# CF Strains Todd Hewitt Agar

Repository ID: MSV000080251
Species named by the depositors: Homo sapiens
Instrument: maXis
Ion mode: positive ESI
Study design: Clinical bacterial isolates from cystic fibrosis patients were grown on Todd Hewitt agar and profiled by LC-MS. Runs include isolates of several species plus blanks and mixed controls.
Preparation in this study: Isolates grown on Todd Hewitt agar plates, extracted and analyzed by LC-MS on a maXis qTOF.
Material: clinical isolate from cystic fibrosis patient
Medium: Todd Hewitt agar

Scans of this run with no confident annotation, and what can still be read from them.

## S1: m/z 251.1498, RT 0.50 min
83.060/131 = C4H7N2+
97.074/132 = C5H9N2+
98.060/272 = C5H8NO+
110.073/358
122.098/160
124.111/132 = C8H14N+
125.069/359 = C6H9N2O+
167.118/456 = C9H15N2O+ (C3H4N2O lost)
178.134/184 = C10H16N3+ (C2H3NO2 lost)
195.111/1000 = C10H15N2O2+ (C2H4N2 lost)
Interpretation: Tentative composition C12H19N4O2+. Estimated probability 0.51.

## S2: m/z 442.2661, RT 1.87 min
124.076/150 = C7H10NO+
147.076/757 = C5H11N2O3+
166.097/149 = C8H12N3O+
169.132/251 = C9H17N2O+
226.119/184
227.100/215
230.113/246 = C9H16N3O4+
240.096/197 = C10H14N3O4+
244.128/1000 = C10H18N3O4+
245.131/180
Interpretation: Tentative composition C20H36N5O6+. This spectrum alone may not be enough to confirm it. Estimated probability 0.65.

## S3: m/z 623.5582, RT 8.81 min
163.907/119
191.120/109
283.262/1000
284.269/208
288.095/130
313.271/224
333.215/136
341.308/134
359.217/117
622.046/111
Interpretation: Tentative composition C39H75O5+.

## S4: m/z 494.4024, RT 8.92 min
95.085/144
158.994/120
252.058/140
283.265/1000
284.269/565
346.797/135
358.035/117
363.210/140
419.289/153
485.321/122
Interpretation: Low-mass fragments fit 95.085 C7H11+. Candidate ion formulas, none certain: C33H52NO2+ (score 0.27, explains 40%).

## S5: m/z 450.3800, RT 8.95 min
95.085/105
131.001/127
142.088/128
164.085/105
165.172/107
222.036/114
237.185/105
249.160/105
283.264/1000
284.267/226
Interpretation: Tentative composition C24H52NO6+. Much of the strong signal is not assigned to this ion.

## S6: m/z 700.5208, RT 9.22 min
97.066/156 = C6H9O+
125.132/129 = C9H17+
136.115/125
164.914/129
251.234/136 = C17H31O+
291.266/190 = C20H35O+
325.272/1000 = C20H37O3+
326.274/193
378.269/169
561.516/153
Interpretation: Tentative composition C39H75NO7P+. A better scan would help confirm this. Estimated probability 0.64.

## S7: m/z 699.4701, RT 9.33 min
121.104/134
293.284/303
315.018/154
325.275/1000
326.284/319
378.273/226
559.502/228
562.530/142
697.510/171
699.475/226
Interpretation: No annotation.

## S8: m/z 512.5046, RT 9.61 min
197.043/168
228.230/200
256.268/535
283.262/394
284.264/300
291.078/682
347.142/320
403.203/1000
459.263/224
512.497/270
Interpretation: Tentative composition C32H66NO3+. This spectrum alone may not be enough to confirm it. Much of the strong signal is not assigned to this ion.

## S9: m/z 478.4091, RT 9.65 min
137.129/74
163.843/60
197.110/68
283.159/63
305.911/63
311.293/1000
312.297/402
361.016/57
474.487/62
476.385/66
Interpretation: Tentative composition C26H56NO6+. A better scan would help confirm this. Much of the strong signal is not assigned to this ion.

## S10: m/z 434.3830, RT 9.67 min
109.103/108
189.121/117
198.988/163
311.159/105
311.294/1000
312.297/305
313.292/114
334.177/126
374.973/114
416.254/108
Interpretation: Tentative composition C24H52NO5+. Much of the strong signal is not assigned to this ion.

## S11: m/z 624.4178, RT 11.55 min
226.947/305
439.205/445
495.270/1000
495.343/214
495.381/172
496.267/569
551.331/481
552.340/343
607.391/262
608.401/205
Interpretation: Neutral losses: NH3 to 607.391. Candidate ion formulas, none certain: C33H58N3O8+ (score 0.16, explains 79%).

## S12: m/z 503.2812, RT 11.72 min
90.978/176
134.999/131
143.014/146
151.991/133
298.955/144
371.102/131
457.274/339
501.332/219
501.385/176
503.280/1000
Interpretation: Neutral losses: CH2O2 to 457.274.

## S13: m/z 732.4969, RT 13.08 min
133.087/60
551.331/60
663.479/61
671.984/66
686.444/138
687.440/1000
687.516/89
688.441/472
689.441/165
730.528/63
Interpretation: Neutral losses: C2H7N to 687.440.

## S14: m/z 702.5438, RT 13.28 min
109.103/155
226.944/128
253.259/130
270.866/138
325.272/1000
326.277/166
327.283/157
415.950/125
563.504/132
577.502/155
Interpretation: Likely the lipid PA O-36:3 (C39H73O7P, [M+NH4]+).
